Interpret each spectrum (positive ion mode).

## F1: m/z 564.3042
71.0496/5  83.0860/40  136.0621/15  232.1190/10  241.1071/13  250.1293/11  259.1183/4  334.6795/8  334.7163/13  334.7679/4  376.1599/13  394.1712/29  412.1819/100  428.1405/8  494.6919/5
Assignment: Small ions: 83.0860 C6H11+, 71.0496 C4H7O+. Tentative formulas, best first: C26H46NO12+, score 0.13. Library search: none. Eluted at 5.2 min.

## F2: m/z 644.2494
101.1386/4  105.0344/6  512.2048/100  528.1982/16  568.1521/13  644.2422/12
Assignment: Tentative formulas, best first: C36H38NO10+, score 0.30. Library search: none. Eluted at 5.7 min.

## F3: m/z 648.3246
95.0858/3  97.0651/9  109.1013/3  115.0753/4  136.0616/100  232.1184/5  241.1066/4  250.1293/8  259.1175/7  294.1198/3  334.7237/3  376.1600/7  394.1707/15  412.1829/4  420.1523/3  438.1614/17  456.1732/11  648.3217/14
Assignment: Best ion formula, uncertain: C30H50NO14+. A better scan would help confirm this. Eluted at 5.4 min.

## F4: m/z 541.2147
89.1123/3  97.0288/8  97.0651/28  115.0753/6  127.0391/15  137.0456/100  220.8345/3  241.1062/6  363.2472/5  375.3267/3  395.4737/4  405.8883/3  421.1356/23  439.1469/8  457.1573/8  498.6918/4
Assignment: Small ions: 127.0391 C6H7O3+, 97.0651 C6H9O+, 97.0288 C5H5O2+. Tentative formulas, best first: C23H33N4O11+, score 0.09. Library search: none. Eluted at 5.0 min.

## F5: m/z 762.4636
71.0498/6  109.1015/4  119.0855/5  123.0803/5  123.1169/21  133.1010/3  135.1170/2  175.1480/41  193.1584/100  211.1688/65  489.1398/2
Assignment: Small ions: 123.1169 C9H15+, 71.0498 C4H7O+. No confident formula. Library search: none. Eluted at 5.0 min.

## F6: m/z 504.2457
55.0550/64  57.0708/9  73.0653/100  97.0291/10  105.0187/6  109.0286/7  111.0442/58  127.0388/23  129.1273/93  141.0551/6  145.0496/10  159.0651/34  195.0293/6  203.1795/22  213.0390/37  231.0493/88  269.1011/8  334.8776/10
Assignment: Small ions: 141.0551 C7H9O3+, 111.0442 C6H7O2+, 109.0286 C6H5O2+, 105.0187 C3H5O4+, 97.0291 C5H5O2+, 73.0653 C4H9O+, 57.0708 C4H9+, 55.0550 C4H7+. Tentative formulas, best first: C23H38NO11+, score 0.27. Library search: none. Eluted at 6.1 min.

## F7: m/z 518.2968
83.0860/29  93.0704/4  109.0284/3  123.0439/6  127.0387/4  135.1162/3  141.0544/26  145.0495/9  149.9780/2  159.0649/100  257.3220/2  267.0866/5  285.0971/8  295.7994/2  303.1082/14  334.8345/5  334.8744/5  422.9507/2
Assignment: C25H44NO10+; most likely C25H40O10 as [M+NH4]+. No structure assigned. Eluted at 6.1 min.
Peaks:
- 83.0860 = C6H11+
- 93.0704 = C7H9+
- 123.0439 = C7H7O2+
- 127.0387 = C6H7O3+
- 141.0544 = C7H9O3+
- 145.0495 = C6H9O4+
- 159.0649 = C7H11O4+
- 267.0866 = C13H15O6+
- 285.0971 = C13H17O7+
- 303.1082 = C13H19O8+

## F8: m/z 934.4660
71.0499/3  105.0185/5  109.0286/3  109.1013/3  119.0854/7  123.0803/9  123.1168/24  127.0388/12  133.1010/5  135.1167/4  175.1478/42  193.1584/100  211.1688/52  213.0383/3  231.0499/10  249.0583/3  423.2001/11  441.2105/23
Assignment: [2M+NH4]+ of C22H34O10; a weak lead is CC1=CC(=O)CC(C)(C)C1CCC(C)OC1OC(COC(=O)CC(=O)O)C(O)C(O)C1O or something close to it. Class: Fatty Acyls. Another ion of the same compound would help confirm this. Eluted at 5.3 min.
Peaks:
- 105.0185 = C3H5O4+
- 119.0854 = C9H11+
- 123.0803 = C8H11O+
- 123.1168 = C9H15+
- 127.0388 = C6H7O3+
- 133.1010 = C10H13+
- 135.1167 = C10H15+
- 175.1478 = C13H19+
- 193.1584 = C13H21O+
- 211.1688 = C13H23O2+
- 231.0499 = C9H11O7+
- 423.2001 = C22H31O8+
- 441.2105 = C22H33O9+

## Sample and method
Organism: Eryngium yuccifolium
Acquired on: Orbitrap Fusion
Material: flower
Setting: botanical garden, adult live plants
Title: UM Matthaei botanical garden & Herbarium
